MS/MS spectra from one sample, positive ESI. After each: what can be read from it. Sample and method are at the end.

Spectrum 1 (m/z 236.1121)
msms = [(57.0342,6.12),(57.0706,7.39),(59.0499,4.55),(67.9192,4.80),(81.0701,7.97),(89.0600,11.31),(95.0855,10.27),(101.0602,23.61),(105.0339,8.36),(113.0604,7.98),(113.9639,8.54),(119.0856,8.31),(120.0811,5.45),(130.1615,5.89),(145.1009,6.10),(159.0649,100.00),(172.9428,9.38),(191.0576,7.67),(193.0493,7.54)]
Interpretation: Tentatively triacetin, CC(=O)OCC(COC(C)=O)OC(C)=O (C9H14O6, [M+NH4]+). Likely class: Carboxylic acids and derivatives. RT = 7.4 min.
Peak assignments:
- 57.0342 = C3H5O+
- 57.0706 = C4H9+
- 59.0499 = C3H7O+
- 81.0701 = C6H9+
- 89.0600 = C4H9O2+
- 95.0855 = C7H11+
- 101.0602 = C5H9O2+
- 105.0339 = C7H5O+
- 113.0604 = C6H9O2+
- 159.0649 = C7H11O4+ loss of C2H7NO2
Chance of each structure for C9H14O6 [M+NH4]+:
- triacetin, CC(=O)OCC(COC(C)=O)OC(C)=O: 0.70
- 1,1-diacetyloxypropan-2-yl acetate, CC(=O)OC(C)C(OC(C)=O)OC(C)=O: 0.06
- other: 0.24

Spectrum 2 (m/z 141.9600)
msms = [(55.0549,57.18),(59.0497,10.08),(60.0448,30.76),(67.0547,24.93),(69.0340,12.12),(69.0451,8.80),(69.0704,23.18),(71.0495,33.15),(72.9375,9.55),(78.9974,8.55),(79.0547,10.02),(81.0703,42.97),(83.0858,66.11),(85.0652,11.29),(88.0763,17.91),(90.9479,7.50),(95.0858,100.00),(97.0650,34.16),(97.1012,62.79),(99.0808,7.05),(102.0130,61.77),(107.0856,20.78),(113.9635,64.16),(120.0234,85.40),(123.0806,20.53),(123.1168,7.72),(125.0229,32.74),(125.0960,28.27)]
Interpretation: Formula: undetermined. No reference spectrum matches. RT = 7.3 min

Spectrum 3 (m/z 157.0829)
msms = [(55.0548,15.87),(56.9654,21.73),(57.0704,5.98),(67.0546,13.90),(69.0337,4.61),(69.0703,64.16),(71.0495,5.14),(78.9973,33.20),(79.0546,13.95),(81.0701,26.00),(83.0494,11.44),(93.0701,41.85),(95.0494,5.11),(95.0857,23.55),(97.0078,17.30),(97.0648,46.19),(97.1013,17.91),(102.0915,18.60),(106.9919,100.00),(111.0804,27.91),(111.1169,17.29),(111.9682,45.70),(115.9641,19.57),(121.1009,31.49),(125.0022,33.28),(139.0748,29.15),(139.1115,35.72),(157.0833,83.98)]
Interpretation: Tentative composition C6H14NaO3+. This scan alone may not settle the call. Some main peaks are unassigned, so the spectrum may be mixed. RT = 7.3 min

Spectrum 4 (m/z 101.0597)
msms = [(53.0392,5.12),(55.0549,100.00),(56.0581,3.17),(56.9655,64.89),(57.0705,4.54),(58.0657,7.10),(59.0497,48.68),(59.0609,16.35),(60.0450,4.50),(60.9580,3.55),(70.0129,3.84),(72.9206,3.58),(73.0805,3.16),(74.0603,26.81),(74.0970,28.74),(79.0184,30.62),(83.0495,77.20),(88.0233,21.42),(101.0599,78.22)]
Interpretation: Ion C5H9O2+, likely [M+H]+ of C5H8O2; structure open. This scan alone may not settle the call. RT = 7.2 min.
Peak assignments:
- 53.0392 = C4H5+ loss of CH4O2
- 55.0549 = C4H7+ loss of CH2O2
- 57.0705 = C4H9+ loss of CO2
- 59.0497 = C3H7O+ loss of C2H2O
- 83.0495 = C5H7O+ loss of H2O
- 101.0599 = precursor
Chance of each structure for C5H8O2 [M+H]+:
- Acetylacetone, CC(=O)CC(C)=O: 0.31
- Gamma-Valerolactone, CC1CCC(=O)O1: 0.04
- 3,3-Dimethylacrylic acid, CC(C)=CC(=O)O: 0.03
- Glutaraldehyde, O=CCCCC=O: 0.03
- Tiglic acid, CC=C(C)C(=O)O: 0.03
- other: 0.56

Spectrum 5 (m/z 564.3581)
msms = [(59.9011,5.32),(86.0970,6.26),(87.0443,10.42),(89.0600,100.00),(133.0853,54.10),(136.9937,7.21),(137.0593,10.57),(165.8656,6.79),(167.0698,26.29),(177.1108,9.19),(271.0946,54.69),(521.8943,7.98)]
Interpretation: Tentatively dodecaethylene glycol, OCCOCCOCCOCCOCCOCCOCCOCCOCCOCCOCCOCCO (C24H50O13, [M+NH4]+). Likely class: Organooxygen compounds. RT = 7.3 min.
Peak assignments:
- 87.0443 = C4H7O2+
- 89.0600 = C4H9O2+
- 133.0853 = C6H13O3+
- 137.0593 = C8H9O2+
- 167.0698 = C9H11O3+
- 271.0946 = C16H15O4+
Chance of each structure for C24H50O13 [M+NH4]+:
- dodecaethylene glycol, OCCOCCOCCOCCOCCOCCOCCOCCOCCOCCOCCOCCO: 0.67
- OCCOCCOCCOCCOCCOCCCCOCCOCCOCCOCCOCCOO: 0.04
- other: 0.29

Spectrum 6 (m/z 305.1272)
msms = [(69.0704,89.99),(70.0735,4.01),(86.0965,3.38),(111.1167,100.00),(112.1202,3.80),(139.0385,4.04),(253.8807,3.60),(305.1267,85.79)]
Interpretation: Small ions: 111.1167 C8H15+, 69.0704 C5H9+. Formula: undetermined. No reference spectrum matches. RT = 7.3 min

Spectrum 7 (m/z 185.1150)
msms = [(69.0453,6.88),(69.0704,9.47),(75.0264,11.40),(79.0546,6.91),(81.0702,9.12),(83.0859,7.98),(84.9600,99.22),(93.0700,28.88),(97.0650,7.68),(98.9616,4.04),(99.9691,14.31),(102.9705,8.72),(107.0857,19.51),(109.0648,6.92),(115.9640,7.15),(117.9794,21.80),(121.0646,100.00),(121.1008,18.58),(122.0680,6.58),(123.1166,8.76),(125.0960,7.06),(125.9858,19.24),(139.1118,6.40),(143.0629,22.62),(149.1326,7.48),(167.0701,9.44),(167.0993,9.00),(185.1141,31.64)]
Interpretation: Small ions: 121.1008 C9H13+, 109.0648 C7H9O+. Formula: undetermined. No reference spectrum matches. RT = 7.3 min

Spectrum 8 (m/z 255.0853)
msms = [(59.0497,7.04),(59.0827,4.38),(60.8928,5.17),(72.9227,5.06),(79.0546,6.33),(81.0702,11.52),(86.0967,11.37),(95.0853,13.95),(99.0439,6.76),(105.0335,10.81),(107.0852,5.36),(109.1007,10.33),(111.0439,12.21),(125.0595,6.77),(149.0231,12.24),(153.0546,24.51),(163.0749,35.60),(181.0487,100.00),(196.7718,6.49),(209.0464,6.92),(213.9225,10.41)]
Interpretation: Small ions: 153.0546 C8H9O3+, 109.1007 C8H13+, 107.0852 C8H11+, 95.0853 C7H11+, 81.0702 C6H9+, 79.0546 C6H7+, 59.0497 C3H7O+. Formula: undetermined. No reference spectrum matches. RT = 7.3 min

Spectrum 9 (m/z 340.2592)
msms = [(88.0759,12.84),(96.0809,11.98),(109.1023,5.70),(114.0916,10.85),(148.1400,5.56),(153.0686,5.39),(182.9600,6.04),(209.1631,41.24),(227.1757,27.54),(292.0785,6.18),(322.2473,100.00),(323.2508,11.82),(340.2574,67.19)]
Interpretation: [M+H]+ of C18H33N3O3, probably O=C1CCCCCNC(=O)CCCCCNC(=O)CCCCCN1. RT = 7.3 min.
Peak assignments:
- 88.0759 = C4H10NO+
- 96.0809 = C6H10N+
- 114.0916 = C6H12NO+
- 227.1757 = C12H23N2O2+
- 322.2473 = C18H32N3O2+ loss of H2O
- 340.2574 = precursor
Chance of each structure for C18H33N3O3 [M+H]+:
- O=C1CCCCCNC(=O)CCCCCNC(=O)CCCCCN1: 0.74
- other: 0.26

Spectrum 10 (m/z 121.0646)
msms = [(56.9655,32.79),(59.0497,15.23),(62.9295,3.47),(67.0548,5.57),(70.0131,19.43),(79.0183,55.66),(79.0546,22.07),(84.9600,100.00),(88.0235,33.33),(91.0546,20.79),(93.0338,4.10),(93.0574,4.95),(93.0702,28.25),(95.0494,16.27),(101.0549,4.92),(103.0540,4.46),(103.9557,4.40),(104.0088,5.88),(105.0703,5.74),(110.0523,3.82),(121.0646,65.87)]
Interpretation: Composition C8H9O+; not identified further. RT = 7.3 min

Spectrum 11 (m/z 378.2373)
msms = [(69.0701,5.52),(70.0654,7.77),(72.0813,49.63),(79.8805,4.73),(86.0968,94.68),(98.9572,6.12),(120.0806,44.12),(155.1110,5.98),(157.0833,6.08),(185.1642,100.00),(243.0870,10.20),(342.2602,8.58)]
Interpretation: Tentatively Val-Ile-Phe, CCC(C)C(NC(=O)C(N)C(C)C)C(=O)NC(Cc1ccccc1)C(=O)O or a related isomer (C20H31N3O4, [M+H]+). RT = 7.4 min.
Peak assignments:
- 69.0701 = C5H9+
- 70.0654 = C4H8N+
- 72.0813 = C4H10N+
- 86.0968 = C5H12N+
- 120.0806 = C8H10N+
- 185.1642 = C10H21N2O+

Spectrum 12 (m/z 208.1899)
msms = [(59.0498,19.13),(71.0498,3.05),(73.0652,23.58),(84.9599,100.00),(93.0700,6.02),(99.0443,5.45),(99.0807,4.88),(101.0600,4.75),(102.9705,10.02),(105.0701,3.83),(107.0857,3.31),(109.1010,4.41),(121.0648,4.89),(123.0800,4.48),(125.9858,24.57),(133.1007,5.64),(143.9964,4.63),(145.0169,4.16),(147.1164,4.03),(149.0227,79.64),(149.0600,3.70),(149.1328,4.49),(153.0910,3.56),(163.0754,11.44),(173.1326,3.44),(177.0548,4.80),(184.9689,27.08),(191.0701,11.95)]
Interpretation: Tentative composition C10H26NO3+. Some main peaks are unassigned, so the spectrum may be mixed. RT = 7.3 min

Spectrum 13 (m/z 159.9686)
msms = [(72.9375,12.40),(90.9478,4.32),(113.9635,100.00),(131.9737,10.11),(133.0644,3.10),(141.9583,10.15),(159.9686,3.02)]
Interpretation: Likely inorganic or metal-containing ion. RT = 7.2 min

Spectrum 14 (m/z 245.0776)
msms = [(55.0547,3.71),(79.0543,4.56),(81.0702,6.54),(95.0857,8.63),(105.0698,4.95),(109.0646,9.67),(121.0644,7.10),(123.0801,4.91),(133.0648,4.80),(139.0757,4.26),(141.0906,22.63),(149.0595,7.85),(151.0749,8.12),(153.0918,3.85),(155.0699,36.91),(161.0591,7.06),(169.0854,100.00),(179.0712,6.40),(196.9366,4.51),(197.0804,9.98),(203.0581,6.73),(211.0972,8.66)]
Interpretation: Tentative composition C12H14NaO4+. RT = 7.2 min.
Peak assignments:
- 79.0543 = C6H7+
- 81.0702 = C6H9+
- 95.0857 = C7H11+
- 105.0698 = C8H9+
- 109.0646 = C7H9O+
- 121.0644 = C8H9O+
- 123.0801 = C8H11O+
- 133.0648 = C9H9O+
- 139.0757 = C8H11O2+
- 141.0906 = C8H13O2+
- 149.0595 = C9H9O2+ loss of C3H5NaO2
- 151.0749 = C9H11O2+ loss of C3H3NaO2
- 155.0699 = C8H11O3+ loss of C4H3NaO
- 161.0591 = C10H9O2+ loss of C2H5NaO2
- 169.0854 = C9H13O3+ loss of C3HNaO
- 197.0804 = C10H13O4+ loss of C2HNa

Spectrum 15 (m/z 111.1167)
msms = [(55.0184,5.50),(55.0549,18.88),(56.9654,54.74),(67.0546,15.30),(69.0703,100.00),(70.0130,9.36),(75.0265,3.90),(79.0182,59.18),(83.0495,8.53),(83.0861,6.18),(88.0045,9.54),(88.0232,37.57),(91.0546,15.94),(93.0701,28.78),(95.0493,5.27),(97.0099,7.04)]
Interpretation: Composition C8H15+; not identified further. This scan alone may not settle the call. RT = 7.3 min

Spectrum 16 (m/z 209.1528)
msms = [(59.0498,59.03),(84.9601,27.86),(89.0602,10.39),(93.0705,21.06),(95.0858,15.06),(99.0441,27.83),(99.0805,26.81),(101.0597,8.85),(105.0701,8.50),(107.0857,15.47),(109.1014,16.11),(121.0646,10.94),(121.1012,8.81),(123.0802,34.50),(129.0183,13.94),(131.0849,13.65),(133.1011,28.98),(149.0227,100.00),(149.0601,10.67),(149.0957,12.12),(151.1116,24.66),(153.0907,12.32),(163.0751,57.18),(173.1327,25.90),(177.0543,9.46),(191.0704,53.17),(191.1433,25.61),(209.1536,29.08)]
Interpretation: Ion C13H21O2+, likely [M+H]+ of C13H20O2; structure open. RT = 7.3 min.
Peak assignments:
- 59.0498 = C3H7O+
- 93.0705 = C7H9+
- 95.0858 = C7H11+
- 99.0441 = C5H7O2+
- 99.0805 = C6H11O+
- 101.0597 = C5H9O2+
- 105.0701 = C8H9+
- 107.0857 = C8H11+
- 109.1014 = C8H13+
- 121.0646 = C8H9O+ loss of C5H12O
- 121.1012 = C9H13+ loss of C4H8O2
- 123.0802 = C8H11O+ loss of C5H10O
- 131.0849 = C10H11+ loss of C3H10O2
- 133.1011 = C10H13+ loss of C3H8O2
- 149.0957 = C10H13O+ loss of C3H8O
- 151.1116 = C10H15O+ loss of C3H6O
- 153.0907 = C9H13O2+ loss of C4H8
- 173.1327 = C13H17+ loss of 2 H2O
- 191.1433 = C13H19O+ loss of H2O
- 209.1536 = precursor

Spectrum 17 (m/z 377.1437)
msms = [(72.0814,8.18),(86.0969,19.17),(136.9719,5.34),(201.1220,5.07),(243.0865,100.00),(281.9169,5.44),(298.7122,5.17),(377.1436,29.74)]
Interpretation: Tentatively Riboflavin, Cc1cc2nc3c(=O)[nH]c(=O)nc-3n(CC(O)C(O)C(O)CO)c2cc1C (C17H20N4O6, [M+H]+). Likely class: Pteridines and derivatives. RT = 7.2 min.
Peak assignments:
- 72.0814 = C4H10N+
- 86.0969 = C5H12N+
- 201.1220 = C9H17N2O3+
- 377.1436 = precursor
Chance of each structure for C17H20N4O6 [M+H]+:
- Riboflavin, Cc1cc2nc3c(=O)[nH]c(=O)nc-3n(CC(O)C(O)C(O)CO)c2cc1C: 0.68
- Cc1cc2nc(-c3nnco3)c(=O)n(CC(O)C(O)C(O)CO)c2cc1C: 0.08
- Cc1cccc2c1nc1c(=O)n(C)c(=O)nc-1n2CC(O)C(O)C(O)CO: 0.07
- Cc1cc2nc3[nH]c(=O)n(CC(O)C(O)C(O)CO)c(=O)c3nc2cc1C: 0.06
- other: 0.11

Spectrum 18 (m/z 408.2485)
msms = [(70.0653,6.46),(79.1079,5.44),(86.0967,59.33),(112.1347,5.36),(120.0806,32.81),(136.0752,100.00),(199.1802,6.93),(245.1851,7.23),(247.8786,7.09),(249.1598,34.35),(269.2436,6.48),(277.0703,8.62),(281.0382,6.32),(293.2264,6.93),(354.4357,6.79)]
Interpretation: Tentatively Neurotensin 11-13, CCC(C)C(NC(=O)C(N)Cc1ccc(O)cc1)C(=O)NC(CC(C)C)C(=O)O or a related isomer (C21H33N3O5, [M+H]+). RT = 7.4 min.
Peak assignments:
- 70.0653 = C4H8N+
- 86.0967 = C5H12N+
- 120.0806 = C8H10N+
- 136.0752 = C8H10NO+
- 199.1802 = C11H23N2O+
- 245.1851 = C12H25N2O3+
- 249.1598 = C14H21N2O2+
Chance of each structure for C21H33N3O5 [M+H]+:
- Tyr-Leu-Leu, CC(C)CC(NC(=O)C(CC(C)C)NC(=O)C(N)Cc1ccc(O)cc1)C(=O)O: 0.19
- Neurotensin 11-13, CCC(C)C(NC(=O)C(N)Cc1ccc(O)cc1)C(=O)NC(CC(C)C)C(=O)O: 0.12
- Tyr-Leu-Ile, CCC(C)C(NC(=O)C(CC(C)C)NC(=O)C(N)Cc1ccc(O)cc1)C(=O)O: 0.05
- other: 0.64

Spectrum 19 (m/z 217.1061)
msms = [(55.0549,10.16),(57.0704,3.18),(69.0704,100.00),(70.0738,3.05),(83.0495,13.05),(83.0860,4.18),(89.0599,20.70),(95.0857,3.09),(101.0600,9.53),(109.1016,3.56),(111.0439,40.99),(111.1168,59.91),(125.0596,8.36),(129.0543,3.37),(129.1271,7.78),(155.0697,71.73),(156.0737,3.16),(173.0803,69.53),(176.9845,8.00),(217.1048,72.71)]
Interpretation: Neutral losses: C6H10O5 to 55.0549. Ranked ion formulas (unconfirmed): C10H17O5+ (92% of fragment height). If right, neutral C10H16O5, [M+H]+. Under C10H17O5+: peaks explained: 173.0803 C8H13O4+, 155.0697 C8H11O3+, 129.1271 C8H17O+, 125.0596 C7H9O2+, 111.1168 C8H15+, 111.0439 C6H7O2+, 101.0600 C5H9O2+, 89.0599 C4H9O2+, 83.0860 C6H11+, 83.0495 C5H7O+, 69.0704 C5H9+, 55.0549 C4H7+. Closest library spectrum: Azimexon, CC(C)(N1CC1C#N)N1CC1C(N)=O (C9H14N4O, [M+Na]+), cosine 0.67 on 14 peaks; too weak to name it. RT = 7.4 min

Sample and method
The study covers: Bacteria, Fungi
Instrument: Q Exactive Plus
Setting: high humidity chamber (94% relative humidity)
Material: building material coupon swab
Project: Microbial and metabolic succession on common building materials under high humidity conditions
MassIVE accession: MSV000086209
